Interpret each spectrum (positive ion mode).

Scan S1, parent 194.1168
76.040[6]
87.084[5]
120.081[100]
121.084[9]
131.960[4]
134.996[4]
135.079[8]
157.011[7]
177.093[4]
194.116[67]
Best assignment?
Likely Ethyl L-phenylalanate, CCOC(=O)C(N)Cc1ccccc1 (C11H15NO2, [M+H]+). Class: Carboxylic acids and derivatives. This scan alone may not settle the call. Eluted at 121 s.
Peak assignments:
  76.040: C2H6NO2+
  120.081: C8H10N+ phenylalanine immonium
  135.079: C9H11O+
  194.116: C11H16NO2+ (precursor)
Possible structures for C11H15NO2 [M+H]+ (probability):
  Ethyl L-phenylalanate, CCOC(=O)C(N)Cc1ccccc1 76%
  not listed 24%

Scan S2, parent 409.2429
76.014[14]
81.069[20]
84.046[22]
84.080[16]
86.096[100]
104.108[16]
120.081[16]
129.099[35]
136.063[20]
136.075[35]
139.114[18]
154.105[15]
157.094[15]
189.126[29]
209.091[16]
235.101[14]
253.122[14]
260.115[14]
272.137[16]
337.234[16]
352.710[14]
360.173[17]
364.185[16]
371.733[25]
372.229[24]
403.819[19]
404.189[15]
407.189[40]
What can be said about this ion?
Mass differences fit C2H7N to 364.185. By mass alone: 120.081 C8H10N+, 86.096 C5H12N+, 84.080 C5H10N+. Eluted at 118 s.

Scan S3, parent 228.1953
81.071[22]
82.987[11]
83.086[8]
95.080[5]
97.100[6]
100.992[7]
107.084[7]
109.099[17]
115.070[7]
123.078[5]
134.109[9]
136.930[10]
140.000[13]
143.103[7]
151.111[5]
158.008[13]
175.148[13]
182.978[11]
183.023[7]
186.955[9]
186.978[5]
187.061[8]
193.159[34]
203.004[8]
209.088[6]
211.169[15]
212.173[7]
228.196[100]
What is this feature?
The ion is C13H26NO2+. Eluted at 180 s.

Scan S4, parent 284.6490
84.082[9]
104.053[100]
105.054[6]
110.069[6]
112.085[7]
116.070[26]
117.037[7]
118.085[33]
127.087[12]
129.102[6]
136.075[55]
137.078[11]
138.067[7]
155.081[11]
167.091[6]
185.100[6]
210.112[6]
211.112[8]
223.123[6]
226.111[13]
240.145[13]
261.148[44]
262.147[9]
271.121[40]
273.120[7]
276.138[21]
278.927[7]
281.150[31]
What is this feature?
Unassigned. Eluted at 111 s.

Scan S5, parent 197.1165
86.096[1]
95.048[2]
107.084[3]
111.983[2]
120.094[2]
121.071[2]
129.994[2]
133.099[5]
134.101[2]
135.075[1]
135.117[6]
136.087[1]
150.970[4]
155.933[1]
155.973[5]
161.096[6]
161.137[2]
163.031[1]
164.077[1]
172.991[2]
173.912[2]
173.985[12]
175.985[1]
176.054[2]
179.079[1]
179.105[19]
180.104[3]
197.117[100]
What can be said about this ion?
The ion is C11H17O3+. This scan alone may not settle the call. Eluted at 135 s.

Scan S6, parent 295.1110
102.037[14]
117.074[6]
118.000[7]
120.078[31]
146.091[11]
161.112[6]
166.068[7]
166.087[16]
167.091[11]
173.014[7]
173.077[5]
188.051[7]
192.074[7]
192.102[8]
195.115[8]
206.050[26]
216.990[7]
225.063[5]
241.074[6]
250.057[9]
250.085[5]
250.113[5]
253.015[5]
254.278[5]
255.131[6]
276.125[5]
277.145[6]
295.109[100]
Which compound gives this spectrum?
The ion is C14H19N2O3S+. This scan alone may not settle the call. Eluted at 135 s.

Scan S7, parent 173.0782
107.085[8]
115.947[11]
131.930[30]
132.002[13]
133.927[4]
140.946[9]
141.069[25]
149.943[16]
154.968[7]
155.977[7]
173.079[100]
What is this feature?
Not annotated. Eluted at 154 s.

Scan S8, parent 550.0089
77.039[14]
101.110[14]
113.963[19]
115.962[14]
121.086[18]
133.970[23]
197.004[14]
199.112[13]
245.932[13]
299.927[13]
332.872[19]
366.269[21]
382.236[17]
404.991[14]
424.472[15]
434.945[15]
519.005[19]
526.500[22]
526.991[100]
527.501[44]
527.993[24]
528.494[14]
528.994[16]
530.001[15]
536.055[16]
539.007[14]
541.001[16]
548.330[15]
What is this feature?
Mass differences fit HF to 530.001. By mass alone: 121.086 C5H13O3+. Eluted at 191 s.

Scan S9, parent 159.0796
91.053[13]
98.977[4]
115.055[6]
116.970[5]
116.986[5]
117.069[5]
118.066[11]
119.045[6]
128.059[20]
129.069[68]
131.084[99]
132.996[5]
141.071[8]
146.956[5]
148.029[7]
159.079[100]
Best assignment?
The ion is C11H11O+. This scan alone may not settle the call. Eluted at 132 s.

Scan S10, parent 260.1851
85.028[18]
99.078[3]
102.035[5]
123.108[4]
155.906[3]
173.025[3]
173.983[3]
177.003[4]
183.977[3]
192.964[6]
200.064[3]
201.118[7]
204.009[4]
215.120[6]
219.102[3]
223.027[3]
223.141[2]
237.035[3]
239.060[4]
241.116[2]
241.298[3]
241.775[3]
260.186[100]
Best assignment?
Tentative composition C13H26NO4+. Eluted at 130 s.

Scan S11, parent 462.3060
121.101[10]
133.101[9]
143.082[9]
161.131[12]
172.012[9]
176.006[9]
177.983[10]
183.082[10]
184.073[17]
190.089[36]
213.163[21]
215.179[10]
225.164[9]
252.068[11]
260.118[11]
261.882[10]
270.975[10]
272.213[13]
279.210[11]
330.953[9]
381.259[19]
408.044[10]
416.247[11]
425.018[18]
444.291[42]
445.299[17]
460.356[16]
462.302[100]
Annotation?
By mass alone: 133.101 C10H13+, 121.101 C9H13+. Eluted at 192 s.

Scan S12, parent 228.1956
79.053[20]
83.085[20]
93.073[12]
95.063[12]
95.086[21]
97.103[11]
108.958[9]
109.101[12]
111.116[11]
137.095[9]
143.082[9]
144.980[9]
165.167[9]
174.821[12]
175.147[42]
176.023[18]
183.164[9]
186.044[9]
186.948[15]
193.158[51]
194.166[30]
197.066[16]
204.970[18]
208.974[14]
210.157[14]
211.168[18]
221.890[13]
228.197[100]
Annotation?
Mass differences fit NH3 to 211.168, H2O + NH3 to 193.158. By mass alone: 109.101 C8H13+, 95.086 C7H11+, 83.085 C6H11+. Candidate ion formulas, none certain: C13H26NO2+ (35% of fragment height). Eluted at 178 s.

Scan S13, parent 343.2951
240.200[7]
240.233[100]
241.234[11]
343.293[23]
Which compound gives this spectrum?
Tentative composition C19H39N2O3+. Eluted at 182 s.

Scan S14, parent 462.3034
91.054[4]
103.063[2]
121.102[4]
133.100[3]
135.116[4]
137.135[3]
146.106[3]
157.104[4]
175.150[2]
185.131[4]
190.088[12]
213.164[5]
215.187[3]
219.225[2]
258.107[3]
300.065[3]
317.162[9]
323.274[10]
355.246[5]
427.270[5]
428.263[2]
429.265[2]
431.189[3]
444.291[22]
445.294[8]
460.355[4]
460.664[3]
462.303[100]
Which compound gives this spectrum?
Tentative composition C27H44NO3S+. Eluted at 193 s.

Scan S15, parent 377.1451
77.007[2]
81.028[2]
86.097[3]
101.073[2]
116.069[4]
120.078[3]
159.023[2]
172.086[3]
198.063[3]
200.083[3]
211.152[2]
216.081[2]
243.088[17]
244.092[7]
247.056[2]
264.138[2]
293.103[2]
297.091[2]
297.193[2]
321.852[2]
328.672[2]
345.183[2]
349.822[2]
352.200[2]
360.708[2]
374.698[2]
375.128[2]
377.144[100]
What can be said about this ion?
[M+H]+ of C17H20N4O6; best candidate, uncertain: Riboflavin, Cc1cc2nc3c(=O)[nH]c(=O)nc-3n(CC(O)C(O)C(O)CO)c2cc1C. Class: Pteridines and derivatives. Eluted at 119 s.
Peak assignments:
  172.086: C10H10N3+
  198.063: C8H10N2O4+•
  200.083: C13H12O2+•
  216.081: C16H10N+
  243.088: C12H11N4O2+
  293.103: C16H13N4O2+
  377.144: C17H21N4O6+ (precursor)
Possible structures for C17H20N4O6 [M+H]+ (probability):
  Riboflavin, Cc1cc2nc3c(=O)[nH]c(=O)nc-3n(CC(O)C(O)C(O)CO)c2cc1C 56%
  Cc1ccc2c(nc3c(=O)[nH]c(=O)nc-3n2CC(O)C(O)C(O)CO)c1C 8%
  Cc1cc2nc3c(=O)n(O)c(=O)nc-3n(CC(O)C(O)CCO)c2cc1C (in silico) 3%
  not listed 33%

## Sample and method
Organism: Mus musculus
MS platform: maXis
This injection: health: autism spectrum disorder model
Title: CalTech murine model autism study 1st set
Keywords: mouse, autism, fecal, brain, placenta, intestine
